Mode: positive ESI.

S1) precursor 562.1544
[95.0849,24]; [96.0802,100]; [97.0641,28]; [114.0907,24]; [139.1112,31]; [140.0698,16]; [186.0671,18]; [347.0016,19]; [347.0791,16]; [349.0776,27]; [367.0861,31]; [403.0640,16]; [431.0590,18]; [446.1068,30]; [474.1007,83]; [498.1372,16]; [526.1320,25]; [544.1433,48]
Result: Mass differences fit H2O to 544.1433, 2 H2O to 526.1320, CH2O2 + H2O to 498.1372. By mass alone: 139.1112 C9H15O+, 97.0641 C6H9O+, 96.0802 C6H10N+. Elutes at 500 s.

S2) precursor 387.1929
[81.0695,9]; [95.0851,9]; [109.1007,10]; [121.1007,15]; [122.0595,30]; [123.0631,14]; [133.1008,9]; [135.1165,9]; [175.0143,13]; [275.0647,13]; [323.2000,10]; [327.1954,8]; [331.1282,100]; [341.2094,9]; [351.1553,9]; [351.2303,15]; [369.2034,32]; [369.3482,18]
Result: Mass differences fit C4H8 to 331.1282. By mass alone: 122.0595 C7H8NO+, 121.1007 C9H13+, 109.1007 C8H13+. Elutes at 508 s.

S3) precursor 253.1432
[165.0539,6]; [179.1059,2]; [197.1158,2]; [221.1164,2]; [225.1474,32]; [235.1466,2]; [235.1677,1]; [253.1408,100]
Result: Tentative formulas, best first: C14H21O4+ 0.78. If right, neutral C14H20O4, [M+H]+. Mass differences fit CO to 225.1474. Elutes at 501 s.

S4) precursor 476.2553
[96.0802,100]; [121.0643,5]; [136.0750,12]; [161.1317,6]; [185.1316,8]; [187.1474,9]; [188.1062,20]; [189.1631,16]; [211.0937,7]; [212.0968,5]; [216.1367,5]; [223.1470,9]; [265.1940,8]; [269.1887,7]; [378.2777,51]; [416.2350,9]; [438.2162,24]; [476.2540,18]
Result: Mass differences fit H3PO4 to 378.2777. By mass alone: 161.1317 C12H17+, 136.0750 C8H10NO+, 96.0802 C6H10N+. Elutes at 506 s.

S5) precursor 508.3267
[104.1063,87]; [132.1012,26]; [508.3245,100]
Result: Likely CCC=CCC=CCC=CCC=CCC=CCC(=O)OCC(O)COC(OCC[N+](C)(C)C)C(=O)[O-] or a close isomer (C28H45NO7, [M+H]+). Elutes at 499 s.
Possible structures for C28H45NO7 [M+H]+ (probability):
0.71 CCC=CCC=CCC=CCC=CCC=CCC(=O)OCC(O)COC(OCC[N+](C)(C)C)C(=O)[O-]
0.29 not listed

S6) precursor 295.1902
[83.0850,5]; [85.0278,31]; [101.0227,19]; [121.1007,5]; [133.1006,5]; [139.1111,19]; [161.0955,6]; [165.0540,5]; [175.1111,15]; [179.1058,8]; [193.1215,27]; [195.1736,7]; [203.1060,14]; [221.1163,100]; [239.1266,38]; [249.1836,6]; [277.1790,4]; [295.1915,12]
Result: Ion C17H27O4+, likely [M+H]+ of C17H26O4; structure open. Elutes at 509 s.

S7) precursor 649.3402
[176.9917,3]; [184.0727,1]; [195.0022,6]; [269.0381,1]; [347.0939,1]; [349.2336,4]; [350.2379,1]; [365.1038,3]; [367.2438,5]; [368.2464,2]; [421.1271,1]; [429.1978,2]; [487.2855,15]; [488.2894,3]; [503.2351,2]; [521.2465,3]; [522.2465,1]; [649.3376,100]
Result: Ion C29H54NaO14+, likely [M+Na]+ of C29H54O14; structure open. Elutes at 503 s.

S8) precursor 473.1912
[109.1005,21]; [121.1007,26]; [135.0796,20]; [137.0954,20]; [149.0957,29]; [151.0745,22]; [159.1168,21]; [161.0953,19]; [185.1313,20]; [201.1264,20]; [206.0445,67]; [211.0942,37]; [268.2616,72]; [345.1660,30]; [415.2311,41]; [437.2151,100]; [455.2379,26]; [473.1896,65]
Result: By mass alone: 149.0957 C10H13O+, 121.1007 C9H13+, 109.1005 C8H13+. Elutes at 508 s.

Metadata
Source given for the study: environmental samples
Acquired on: LTQ Orbitrap Elite
Setting: pier ocean water
Method: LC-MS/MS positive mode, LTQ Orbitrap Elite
Latitude and longitude as deposited: 32.58 N, 117.14 W
Extract: PPL solid-phase extraction
Material: seawater or river water
Site: Imperial Beach
Title: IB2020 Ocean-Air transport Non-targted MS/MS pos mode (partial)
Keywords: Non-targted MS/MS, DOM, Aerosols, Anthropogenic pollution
